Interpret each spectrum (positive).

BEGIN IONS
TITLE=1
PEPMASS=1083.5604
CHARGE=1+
81.0702 17 C6H9+
85.0286 47 C4H5O2+
91.0393 11 C3H7O3+
91.8880 14
97.0288 9 C5H5O2+
99.0807 52 C6H11O+
109.1014 23 C8H13+
125.0963 30 C8H13O+
127.0391 18 C6H7O3+
127.1119 14 C8H15O+
145.0501 33 C6H9O4+
145.1017 11 C11H13+
159.1177 9 C12H15+
161.1328 16 C12H17+
253.1964 13 C19H25+
255.2114 48 C19H27+
271.2071 32
273.2218 100 C19H29O+
283.2437 12
381.3149 37 C27H41O+
399.3269 55 C27H43O2+
417.3360 70 C27H45O3+
END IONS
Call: Tentatively CC(CCC1(O)OC2CC3C4CCC5CC(OC6OC(CO)C(OC7OC(CO)C(O)C(O)C7O)C(O)C6OC6OC(CO)C(O)C(O)C6O)CCC5(C)C4CCC3(C)C2C1C)COC1OC(CO)C(O)C(O)C1O or a related isomer (C51H86O24, [M+H]+). (p = 0.52). Retention time: 6.9 min.
Ranked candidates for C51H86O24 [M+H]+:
  CC(CCC1(O)OC2CC3C4CCC5CC(OC6OC(CO)C(OC7OC(CO)C(O)C(O)C7O)C(O)C6OC6OC(CO)C(O)C(O)C6O)CCC5(C)C4CCC3(C)C2C1C)COC1OC(CO)C(O)C(O)C1O (14%)
  something else (86%)

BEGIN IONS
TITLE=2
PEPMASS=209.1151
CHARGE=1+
71.0498 12 C4H7O+
81.0702 14 C6H9+
84.9599 17
91.0543 10 C7H7+
95.0857 12 C7H11+
107.0857 14 C8H11+
111.0442 9 C6H7O2+ (loss of C4H11NaO)
117.9596 43
126.9560 23
126.9722 25
131.0858 25 C10H11+ (loss of H7NaO3)
133.1013 25
135.0806 16 C9H11O+ (loss of CH7NaO2)
137.0964 16 C9H13O+ (loss of CH5NaO2)
145.1016 13
149.0957 12 C10H13O+ (loss of H5NaO2)
149.1329 17
163.1121 17
173.1331 12
191.1067 16
191.1434 16
209.1152 100 C10H18NaO3+ (precursor)
END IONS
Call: C10H18NaO3+; most likely C10H18O3 as [M+Na]+. No structure assigned. This ion alone may not settle the call. (p = 0.90). Retention time: 6.7 min.

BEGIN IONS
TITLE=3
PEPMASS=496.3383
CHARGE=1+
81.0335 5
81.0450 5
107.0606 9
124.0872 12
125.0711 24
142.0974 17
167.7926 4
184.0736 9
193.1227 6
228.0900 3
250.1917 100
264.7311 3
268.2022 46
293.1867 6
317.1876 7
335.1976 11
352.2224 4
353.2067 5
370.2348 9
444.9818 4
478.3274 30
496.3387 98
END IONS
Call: Best ion formula, uncertain: C24H51NO7P+. This scan alone may not settle the call. Retention time: 6.7 min.

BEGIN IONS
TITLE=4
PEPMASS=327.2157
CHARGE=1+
57.0340 18 C3H5O+
67.0547 23 C5H7+
71.0495 15 C4H7O+
81.0701 42 C6H9+
93.0701 17 C7H9+
95.0857 28 C7H11+
97.0649 44 C6H9O+
99.0807 31 C6H11O+
107.0857 18 C8H11+
109.0651 24 C7H9O+
113.0598 15 C6H9O2+
119.0857 19 C9H11+
123.0806 24 C8H11O+
125.0966 25 C8H13O+
131.0860 18 C10H11+
135.0806 17 C9H11O+
145.1016 15 C11H13+
195.1383 15 C12H19O2+
273.1851 40 C18H25O2+ (loss of 3 H2O)
286.0498 43
291.1960 100 C18H27O3+ (loss of 2 H2O)
309.2056 20 C18H29O4+ (loss of H2O)
END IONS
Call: C18H31O5+; most likely C18H30O5 as [M+H]+. No structure assigned. (p = 0.78). Retention time: 6.7 min.

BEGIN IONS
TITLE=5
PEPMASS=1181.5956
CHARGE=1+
57.0341 9 C3H5O+
69.0339 11 C4H5O+
69.0703 13 C5H9+
71.0496 32 C4H7O+
73.0288 15 C3H5O2+
83.0494 7 C5H7O+
85.0286 100 C4H5O2+
97.0286 24 C5H5O2+
109.0650 14 C7H9O+
111.0443 7 C6H7O2+
115.0391 12 C5H7O3+
115.0756 13 C6H11O2+
127.0392 15 C6H7O3+
129.0548 34 C6H9O3+
145.0498 12 C6H9O4+
147.0652 11 C6H11O4+
147.1171 7 C11H15+
161.1327 21 C12H17+
167.1074 6 C10H15O2+
255.2110 37 C19H27+
273.2216 37 C19H29O+
417.3383 7 C27H45O3+
END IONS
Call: Tentatively CC1CCC2(OC1)OC1CC3C4CCC5CC(OC6OC(CO)C(OC7OC(CO)C(O)C(OC8OCC(O)C(O)C8O)C7OC7OC(CO)C(O)C(O)C7O)C(O)C6OC6OC(C)C(O)C(O)C6O)CCC5(C)C4CCC3(C)C1C2C or a related isomer (C56H92O26, [M+H]+). (p = 0.53). Retention time: 7.3 min.

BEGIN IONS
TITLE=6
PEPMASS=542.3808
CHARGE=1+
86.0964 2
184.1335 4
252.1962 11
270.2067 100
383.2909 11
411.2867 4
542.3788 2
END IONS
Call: Candidate ion formulas, none certain: C28H52N3O7+ (100% of fragment height). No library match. Retention time: 6.8 min.

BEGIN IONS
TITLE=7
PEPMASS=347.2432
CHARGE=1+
67.0546 23 C5H7+
69.0703 21 C5H9+
71.0495 20 C4H7O+
79.0545 18 C6H7+
81.0701 29 C6H9+
83.0859 28 C6H11+
93.0701 30 C7H9+
95.0856 26 C7H11+
105.0700 15 C8H9+
107.0857 37 C8H11+
109.0650 33 C7H9O+
109.1012 18 C8H13+
111.0806 21 C7H11O+
119.0858 17 C9H11+
121.1013 34
125.0963 17 C8H13O+
131.0855 19 C10H11+
133.1015 16
139.1118 30 C9H15O+
203.1277 22 C10H19O4+
275.2010 100 C18H27O2+ (loss of H8O4)
293.2114 47 C18H29O3+ (loss of 3 H2O)
END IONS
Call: A weak lead: FA 18:1;O4, C18H34O6, [M+H]+. (p = 0.69). Retention time: 6.8 min.

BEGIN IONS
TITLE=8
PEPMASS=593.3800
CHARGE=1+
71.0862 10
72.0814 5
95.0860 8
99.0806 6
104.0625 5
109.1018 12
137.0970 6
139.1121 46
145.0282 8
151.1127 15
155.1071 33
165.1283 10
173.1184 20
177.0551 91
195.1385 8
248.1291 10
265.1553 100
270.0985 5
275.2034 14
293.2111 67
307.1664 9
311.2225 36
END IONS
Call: Low-mass fragments fit 155.1071 C9H15O2+, 139.1121 C9H15O+, 109.1018 C8H13+, 99.0806 C6H11O+, 95.0860 C7H11+, 72.0814 C4H10N+, 71.0862 C5H11+. Formula: undetermined. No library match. Retention time: 7.3 min.

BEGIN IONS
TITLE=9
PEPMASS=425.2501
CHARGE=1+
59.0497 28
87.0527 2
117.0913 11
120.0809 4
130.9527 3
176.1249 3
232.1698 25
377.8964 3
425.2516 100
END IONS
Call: Low-mass fragments fit 120.0809 C8H10N+, 117.0913 C6H13O2+, 59.0497 C3H7O+. Commonly read as 120.0809 (phenylalanine immonium), though other structures fit. Candidate ion formulas, none certain: C18H37N2O9+ (71% of fragment height). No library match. Retention time: 7.4 min.

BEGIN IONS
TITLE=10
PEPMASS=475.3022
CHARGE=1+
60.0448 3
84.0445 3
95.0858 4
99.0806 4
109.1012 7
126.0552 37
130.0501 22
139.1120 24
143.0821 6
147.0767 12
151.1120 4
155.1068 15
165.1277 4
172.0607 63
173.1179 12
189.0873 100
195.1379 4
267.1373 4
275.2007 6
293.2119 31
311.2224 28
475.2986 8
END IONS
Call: Low-mass fragments fit 173.1179 C9H17O3+, 172.0607 C7H10NO4+, 155.1068 C9H15O2+, 147.0767 C5H11N2O3+, 143.0821 C6H11N2O2+, 139.1120 C9H15O+, 130.0501 C5H8NO3+, 126.0552 C6H8NO2+, 109.1012 C8H13+. Formula: undetermined. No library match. Retention time: 6.9 min.

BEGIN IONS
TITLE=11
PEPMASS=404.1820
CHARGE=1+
61.0289 2
69.0340 4
73.0288 1
74.0970 1
81.0337 1
85.0286 10 C4H5O2+
87.0442 1
91.0390 1
97.0288 5 C5H5O2+
99.0439 1
127.0391 3
224.1187 8 C14H14N3+
242.1292 100 C14H16N3O+
404.1832 15 C20H26N3O6+ (precursor)
END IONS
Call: C20H26N3O6+; most likely C20H25N3O6 as [M+H]+. No structure assigned. (p = 0.76). Retention time: 6.7 min.

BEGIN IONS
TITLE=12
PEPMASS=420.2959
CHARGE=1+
67.0547 22 C5H7+
74.0967 10
81.0701 30 C6H9+
83.0859 11 C6H11+
93.0702 17 C7H9+
95.0858 14 C7H11+
107.0857 14 C8H11+
109.1013 24 C8H13+
119.0860 14 C9H11+
131.0855 11 C10H11+
133.1018 18
147.1171 12 C11H15+
149.1330 20 C11H17+
159.1173 25 C12H15+
173.1174 10 C9H17O3+
177.1276 26 C12H17O+
229.1436 61 C12H21O4+
257.1907 10 C18H25O+
269.1752 100
275.2009 38 C18H27O2+
349.2390 30 C21H33O4+ (loss of H9NO3)
367.2472 11 C21H35O5+ (loss of 2 H2O + NH3)
END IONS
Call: C21H42NO7+; most likely C21H38O7 as [M+NH4]+. No structure assigned. (p = 0.81). Retention time: 7.3 min.

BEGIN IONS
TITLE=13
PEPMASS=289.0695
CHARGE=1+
85.0287 1
97.0285 1
111.0078 3
117.0335 1
123.0442 2
133.1012 1
135.0442 3
139.0390 2
145.0286 6 C9H5O2+
151.0397 1
153.0184 61 C7H5O4+
161.0599 1
163.0392 74 C9H7O3+
171.0290 4 C7H7O5+
179.0341 8 C9H7O4+
187.0391 3 C11H7O3+
205.0498 1
247.0598 1
253.0494 1
271.0606 3 C15H11O5+ (loss of H2O)
289.0710 100 C15H13O6+ (precursor)
END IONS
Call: Likely Eriodictyol, O=C1CC(c2ccc(O)c(O)c2)Oc2cc(O)cc(O)c21 or a close isomer (C15H12O6, [M+H]+). Likely class: Linear 1,3-diarylpropanoids. (p = 0.89). Retention time: 6.9 min.
Ranked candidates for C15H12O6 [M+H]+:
  Eriodictyol, O=C1CC(c2ccc(O)c(O)c2)Oc2cc(O)cc(O)c21 (47%)
  2',3,4,4',6'-pentahydroxychalcone, O=C(C=Cc1ccc(O)c(O)c1)c1c(O)cc(O)cc1O (22%)
  something else (31%)

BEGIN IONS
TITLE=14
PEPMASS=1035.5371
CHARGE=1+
57.0340 14 C3H5O+
61.0291 9 C2H5O2+
69.0340 22 C4H5O+
69.0703 21 C5H9+
73.0287 43 C3H5O2+
85.0286 100 C4H5O2+
91.8887 11
97.0287 70 C5H5O2+
109.0650 22 C7H9O+
115.0391 37 C5H7O3+
115.0752 26 C6H11O2+
127.0392 40 C6H7O3+
145.0497 35 C6H9O4+
147.1172 16 C11H15+
159.1170 9 C12H15+
161.1327 33 C12H17+
163.0601 10 C6H11O5+
167.1070 14 C10H15O2+
241.0719 11 C11H13O6+
255.2110 97 C19H27+
273.2218 83 C19H29O+
417.3373 14 C27H45O3+
END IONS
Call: Tentatively Degalactotigonin, CC1CCC2(OC1)OC1CC3C4CCC5CC(OC6OC(CO)C(OC7OC(CO)C(O)C(OC8OCC(O)C(O)C8O)C7OC7OC(CO)C(O)C(O)C7O)C(O)C6O)CCC5(C)C4CCC3(C)C1C2C or a related isomer (C50H82O22, [M+H]+). Likely class: Steroids and steroid derivatives. (p = 0.52). Retention time: 7.1 min.

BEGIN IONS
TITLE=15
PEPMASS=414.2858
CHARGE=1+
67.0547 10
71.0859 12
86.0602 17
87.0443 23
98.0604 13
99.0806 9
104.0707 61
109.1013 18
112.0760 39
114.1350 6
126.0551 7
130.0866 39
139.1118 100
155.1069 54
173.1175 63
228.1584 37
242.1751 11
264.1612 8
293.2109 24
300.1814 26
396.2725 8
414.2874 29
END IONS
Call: Candidate ion formulas, none certain: C22H40NO6+ (88% of fragment height). If right, neutral C22H39NO6, [M+H]+. Assuming C22H40NO6+: fragments: 300.1814 C15H26NO5+, 293.2109 C18H29O3+, 242.1751 C13H24NO3+, 173.1175 C9H17O3+, 155.1069 C9H15O2+, 139.1118 C9H15O+, 130.0866 C6H12NO2+, 126.0551 C6H8NO2+, 112.0760 C6H10NO+, 109.1013 C8H13+, 104.0707 C4H10NO2+, 99.0806 C6H11O+, 98.0604 C5H8NO+, 87.0443 C4H7O2+, 86.0602 C4H8NO+, 71.0859 C5H11+, 67.0547 C5H7+. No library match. Retention time: 7.4 min.

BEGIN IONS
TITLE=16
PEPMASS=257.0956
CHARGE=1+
67.0546 12 C5H7+
71.0498 15 C4H7O+
81.0705 11 C6H9+
87.0444 11 C4H7O2+
91.8891 13
95.0860 17 C7H11+
100.0399 21 C4H6NO2+
131.0864 13 C10H11+
141.0119 87 C5H5N2OS+
145.1022 19
157.1019 14
161.1330 12
168.0899 16 C8H12N2O2+•
169.0069 33 C6H5N2O2S+ (loss of C5H12O)
175.1491 13
187.0178 29 C6H7N2O3S+ (loss of C5H10)
211.0901 31 C10H15N2OS+ (loss of CH2O2)
221.1541 11
239.0858 52 C11H15N2O2S+ (loss of H2O)
239.1278 44
239.1643 13
257.0963 100 C11H17N2O3S+ (precursor)
END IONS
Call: Best ion formula, uncertain: C11H17N2O3S+. (p = 0.69). Retention time: 7.3 min.

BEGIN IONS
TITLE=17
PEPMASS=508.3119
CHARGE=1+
67.0547 17 C5H7+
81.0702 4
83.0857 4
85.0285 4
91.0544 4
93.0700 4 C7H9+
95.0857 8 C7H11+
97.1013 9 C7H13+
107.0857 8 C8H11+
109.1013 37 C8H13+
117.0699 4
119.0857 8 C9H11+
121.1016 6
125.0963 12 C8H13O+
131.0857 6 C10H11+
133.1015 7
137.0965 5 C9H13O+
155.1068 81 C9H15O2+
173.1175 100 C9H17O3+
189.1123 10 C9H17O4+
275.2007 20 C18H27O2+
293.2112 12
END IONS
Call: Best ion formula, uncertain: C24H46NO10+. (p = 0.78). Retention time: 7.3 min.

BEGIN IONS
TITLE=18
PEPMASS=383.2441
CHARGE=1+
57.0343 21 C3H5O+
79.0551 17 C6H7+
93.0704 22 C7H9+
95.0856 35 C7H11+
105.0704 16 C8H9+
107.0860 26 C8H11+
117.0703 17 C9H9+
119.0861 22 C9H11+
121.1018 20
123.0812 27 C8H11O+
131.0865 17 C10H11+
133.1011 32
149.0967 18 C10H13O+
161.0968 19 C11H13O+
199.1494 17 C15H19+
217.1597 17 C15H21O+
255.1760 18
273.1856 55 C18H25O2+
291.1960 100 C18H27O3+ (loss of C3H8O3)
347.2237 26
365.2327 59 C21H33O5+ (loss of H2O)
383.2441 51 C21H35O6+ (precursor)
END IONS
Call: Best ion formula, uncertain: C21H35O6+. (p = 0.53). Retention time: 6.8 min.

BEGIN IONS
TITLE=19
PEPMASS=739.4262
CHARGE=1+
61.0289 10 C2H5O2+
69.0703 24 C5H9+
81.0701 6 C6H9+
85.0286 30 C4H5O2+
91.0392 12 C3H7O3+
97.0284 13 C5H5O2+
107.0857 7 C8H11+
109.0649 17 C7H9O+
109.1014 13 C8H13+
115.0755 20 C6H11O2+
121.1015 15
127.0387 10 C6H7O3+
133.1012 8
147.1169 12 C11H15+
157.1015 32 C12H13+
159.1171 13 C12H15+
167.1071 11 C10H15O2+
171.1170 11 C13H15+
253.1954 100 C19H25+
271.2062 46 C19H27O+
433.2590 9 C25H37O6+
577.3762 7 C33H53O8+
END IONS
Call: Tentatively Funkioside C, CC1CCC2(OC1)OC1CC3C4CC=C5CC(OC6OC(CO)C(OC7OC(CO)C(O)C(O)C7O)C(O)C6O)CCC5(C)C4CCC3(C)C1C2C or a related isomer (C39H62O13, [M+H]+). Likely class: Steroids and steroid derivatives. (p = 0.52). Retention time: 6.9 min.
Ranked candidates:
  Melongoside F, CC1CCC2(OC1)OC1CC3C4CC=C5CC(OC6OC(CO)C(O)C(O)C6OC6OC(CO)C(O)C(O)C6O)CCC5(C)C4CCC3(C)C1C2C as [M+H]+ (10%)
  Funkioside C, CC1CCC2(OC1)OC1CC3C4CC=C5CC(OC6OC(CO)C(OC7OC(CO)C(O)C(O)C7O)C(O)C6O)CCC5(C)C4CCC3(C)C1C2C as [M+H]+ (5%)
  CC(CCC1(O)OC2CC3C4CC=C5CC(OC6OC(CO)C(O)C(O)C6O)CCC5(C)C4CCC3(C)C2C1C)COC1OC(CO)C(O)C(O)C1O as [M+H-H2O]+ (5%)
  something else (80%)

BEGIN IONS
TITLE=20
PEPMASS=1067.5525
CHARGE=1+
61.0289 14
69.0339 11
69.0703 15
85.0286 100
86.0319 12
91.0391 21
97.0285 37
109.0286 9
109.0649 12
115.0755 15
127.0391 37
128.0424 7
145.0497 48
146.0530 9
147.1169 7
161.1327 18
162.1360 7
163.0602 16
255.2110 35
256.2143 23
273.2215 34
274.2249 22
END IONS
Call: Best ion formula, uncertain: C51H85O23+. The selected precursor is its M+2 isotope peak. (p = 0.75). Retention time: 6.9 min.

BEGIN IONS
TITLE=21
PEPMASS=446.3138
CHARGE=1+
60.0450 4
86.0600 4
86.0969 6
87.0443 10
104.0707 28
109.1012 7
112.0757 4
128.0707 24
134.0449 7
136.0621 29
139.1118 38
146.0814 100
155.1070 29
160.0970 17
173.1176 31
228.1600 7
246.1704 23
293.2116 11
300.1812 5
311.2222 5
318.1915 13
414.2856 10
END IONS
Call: Low-mass fragments fit 173.1176 C9H17O3+, 160.0970 C7H14NO3+, 155.1070 C9H15O2+, 146.0814 C6H12NO3+, 139.1118 C9H15O+, 136.0621 C5H6N5+, 128.0707 C6H10NO2+, 109.1012 C8H13+, 104.0707 C4H10NO2+, 87.0443 C4H7O2+, 86.0969 C5H12N+. Commonly read as 136.0621 (protonated adenine), though other structures fit. Formula: undetermined. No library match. Retention time: 7.4 min.

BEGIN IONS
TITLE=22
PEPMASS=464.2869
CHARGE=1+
71.0859 1
109.1014 3
136.0620 100 C5H6N5+
139.1119 11 C9H15O+
151.1119 1
152.0566 3
155.1068 5 C9H15O2+
173.1174 6 C9H17O3+
193.1223 1
211.1334 3
293.2112 4 C18H29O3+
311.2211 1
446.2757 2
464.2874 11 C23H38N5O5+ (precursor)
END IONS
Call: C23H38N5O5+; most likely C23H37N5O5 as [M+H]+. No structure assigned. (p = 0.72). Retention time: 7.3 min.

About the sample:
Instrument: Q Exactive
Study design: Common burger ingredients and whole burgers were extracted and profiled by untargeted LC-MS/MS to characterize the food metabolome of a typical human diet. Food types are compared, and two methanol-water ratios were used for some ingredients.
Extract: methanol-water 4:1
Method: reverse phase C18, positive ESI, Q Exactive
Material: Tomato
Data set: Burger ingredients common human diet
Tags: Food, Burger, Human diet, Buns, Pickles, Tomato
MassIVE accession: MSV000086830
